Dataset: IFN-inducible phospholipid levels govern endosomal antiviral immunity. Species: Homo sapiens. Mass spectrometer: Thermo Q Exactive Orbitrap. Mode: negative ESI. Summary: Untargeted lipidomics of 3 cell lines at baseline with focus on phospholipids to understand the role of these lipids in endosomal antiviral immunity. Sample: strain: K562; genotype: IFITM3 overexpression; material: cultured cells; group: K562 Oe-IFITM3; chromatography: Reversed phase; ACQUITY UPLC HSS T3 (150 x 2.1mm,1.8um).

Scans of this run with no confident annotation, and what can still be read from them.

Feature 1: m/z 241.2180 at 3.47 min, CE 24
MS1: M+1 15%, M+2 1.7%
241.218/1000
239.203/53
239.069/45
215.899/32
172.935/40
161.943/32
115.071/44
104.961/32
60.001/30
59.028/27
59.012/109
Ion formula probably C15H29O2-. This scan alone may not settle the call.

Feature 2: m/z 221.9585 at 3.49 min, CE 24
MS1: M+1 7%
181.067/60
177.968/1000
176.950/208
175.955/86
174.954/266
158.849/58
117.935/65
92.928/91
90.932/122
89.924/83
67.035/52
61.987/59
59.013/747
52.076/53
Likely inorganic or metal-containing ion. (p = 0.80)

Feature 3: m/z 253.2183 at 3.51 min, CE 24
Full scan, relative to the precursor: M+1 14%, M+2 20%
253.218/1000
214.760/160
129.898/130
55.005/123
Ion formula probably C16H29O2-. This scan alone may not settle the call.

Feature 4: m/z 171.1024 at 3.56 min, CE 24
171.102/1000 C9H15O3- (precursor)
169.123/104
135.096/86
127.112/302 C8H15O- (CO2 lost)
127.076/88 C7H11O2- (C2H4O lost)
89.023/225 C3H5O3- (C6H10 lost)
87.008/102 C3H3O3- (C6H12 lost)
80.943/81
71.049/87 C4H7O-
59.013/109 C2H3O2-
58.028/73
Ion formula probably C9H15O3-. This scan alone may not settle the call. (p = 0.76) The spectrum may be mixed.

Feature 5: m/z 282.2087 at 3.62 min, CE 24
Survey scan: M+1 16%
282.208/1000 C16H28NO3- (precursor)
264.198/254 C16H26NO2- (H2O lost)
239.201/222 C15H27O2- (HNCO lost)
145.190/134
102.049/120
97.015/385
59.013/135 C2H3O2-
50.060/104
The ion is C16H28NO3-. (p = 0.98)

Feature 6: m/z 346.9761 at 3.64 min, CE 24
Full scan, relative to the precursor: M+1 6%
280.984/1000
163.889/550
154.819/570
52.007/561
Likely inorganic or metal-containing ion. (p = 0.65)

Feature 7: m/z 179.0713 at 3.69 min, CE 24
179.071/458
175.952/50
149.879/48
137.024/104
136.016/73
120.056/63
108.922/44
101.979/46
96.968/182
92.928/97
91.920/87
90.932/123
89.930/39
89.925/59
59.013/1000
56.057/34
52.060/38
Ranked ion formulas (unconfirmed): C10H11O3-, score 0.90. If right, neutral C10H12O3, [M-H]-. Assuming C10H11O3-: main product ions: 137.024 C7H5O3-, 59.013 C2H3O2-. The spectrum may be mixed.

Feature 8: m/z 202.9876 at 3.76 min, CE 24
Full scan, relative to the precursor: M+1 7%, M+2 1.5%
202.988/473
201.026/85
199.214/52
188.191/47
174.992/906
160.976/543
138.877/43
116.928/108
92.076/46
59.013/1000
Mass differences fit CO to 174.992, C2H2O to 160.976.

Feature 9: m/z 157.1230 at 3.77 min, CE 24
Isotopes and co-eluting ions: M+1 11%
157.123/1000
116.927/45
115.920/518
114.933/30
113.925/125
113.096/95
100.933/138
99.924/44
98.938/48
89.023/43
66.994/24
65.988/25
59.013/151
Ion formula probably C9H17O2-.

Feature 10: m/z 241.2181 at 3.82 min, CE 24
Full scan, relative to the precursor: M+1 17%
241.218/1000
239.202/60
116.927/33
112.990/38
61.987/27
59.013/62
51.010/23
Ion formula probably C15H29O2-. This scan alone may not settle the call.

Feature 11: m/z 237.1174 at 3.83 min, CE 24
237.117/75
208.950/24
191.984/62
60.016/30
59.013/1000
Ranked ion formulas (unconfirmed): C10H21O4S-, score 0.33. The spectrum may be mixed.

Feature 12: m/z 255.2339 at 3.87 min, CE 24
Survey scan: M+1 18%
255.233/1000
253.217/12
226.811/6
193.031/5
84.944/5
Ion formula probably C16H31O2-.

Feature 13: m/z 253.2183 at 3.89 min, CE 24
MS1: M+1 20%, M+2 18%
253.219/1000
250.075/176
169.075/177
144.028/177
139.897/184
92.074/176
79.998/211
The ion is C16H29O2-. This scan alone may not settle the call.

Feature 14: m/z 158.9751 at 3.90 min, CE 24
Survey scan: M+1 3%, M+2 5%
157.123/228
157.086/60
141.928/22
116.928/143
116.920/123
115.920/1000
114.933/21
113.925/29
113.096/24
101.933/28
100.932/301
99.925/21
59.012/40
Likely inorganic or metal-containing ion. (p = 0.80)

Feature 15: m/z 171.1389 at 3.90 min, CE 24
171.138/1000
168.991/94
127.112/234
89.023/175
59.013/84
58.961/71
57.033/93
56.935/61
The ion is C10H19O2-. This scan alone may not settle the call. The spectrum may be mixed.

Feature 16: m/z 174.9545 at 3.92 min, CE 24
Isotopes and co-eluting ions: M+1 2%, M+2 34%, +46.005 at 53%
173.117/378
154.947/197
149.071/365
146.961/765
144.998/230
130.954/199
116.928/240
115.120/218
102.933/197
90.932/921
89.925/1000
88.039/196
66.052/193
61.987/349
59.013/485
Likely inorganic or metal-containing ion. (p = 0.80)

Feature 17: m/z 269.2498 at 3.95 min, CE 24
269.249/1000 C17H33O2- (precursor)
267.233/83
80.014/72
62.070/60
59.013/352 C2H3O2-
Ion formula probably C17H33O2-. (p = 0.54) The spectrum may be mixed.

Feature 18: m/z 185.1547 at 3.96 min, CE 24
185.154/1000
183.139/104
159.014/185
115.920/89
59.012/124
Likely formula C11H22O2 ([M-H]-, ion C11H21O2-). The spectrum may be mixed.

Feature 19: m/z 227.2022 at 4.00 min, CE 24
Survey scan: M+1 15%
227.202/1000 C14H27O2- (precursor)
172.189/28
92.074/26
59.013/60 C2H3O2-
Ion formula probably C14H27O2-. (p = 0.52).
Candidates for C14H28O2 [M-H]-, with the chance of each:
Dodecyl acetate, CCCCCCCCCCCCOC(C)=O (25%)
other (75%)

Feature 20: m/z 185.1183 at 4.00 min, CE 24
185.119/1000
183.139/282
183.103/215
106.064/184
Ion formula probably C10H17O3-. The spectrum may be mixed.

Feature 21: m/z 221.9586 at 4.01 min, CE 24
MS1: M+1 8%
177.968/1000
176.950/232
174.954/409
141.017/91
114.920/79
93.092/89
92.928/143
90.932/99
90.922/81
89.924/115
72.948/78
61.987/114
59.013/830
Likely inorganic or metal-containing ion. (p = 0.80)

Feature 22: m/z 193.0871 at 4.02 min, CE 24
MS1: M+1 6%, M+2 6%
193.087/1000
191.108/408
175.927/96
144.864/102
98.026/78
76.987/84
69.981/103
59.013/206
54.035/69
Not annotated.

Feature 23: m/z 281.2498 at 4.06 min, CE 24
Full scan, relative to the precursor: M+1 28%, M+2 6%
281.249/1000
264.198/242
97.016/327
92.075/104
Ion formula probably C18H33O2-. This scan alone may not settle the call.

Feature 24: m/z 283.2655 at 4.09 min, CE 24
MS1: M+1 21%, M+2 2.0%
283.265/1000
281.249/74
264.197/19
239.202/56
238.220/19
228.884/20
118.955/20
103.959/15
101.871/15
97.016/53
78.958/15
The ion is C18H35O2-. This scan alone may not settle the call.

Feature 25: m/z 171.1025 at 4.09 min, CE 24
171.102/1000 C9H15O3- (precursor)
169.122/106
127.112/330 C8H15O- (CO2 lost)
127.076/172 C7H11O2- (C2H4O lost)
89.023/263 C3H5O3- (C6H10 lost)
83.024/122
74.089/87
73.047/89
71.049/107 C4H7O-
59.012/125
Ion formula probably C9H15O3-. This scan alone may not settle the call. (p = 0.78) The spectrum may be mixed.
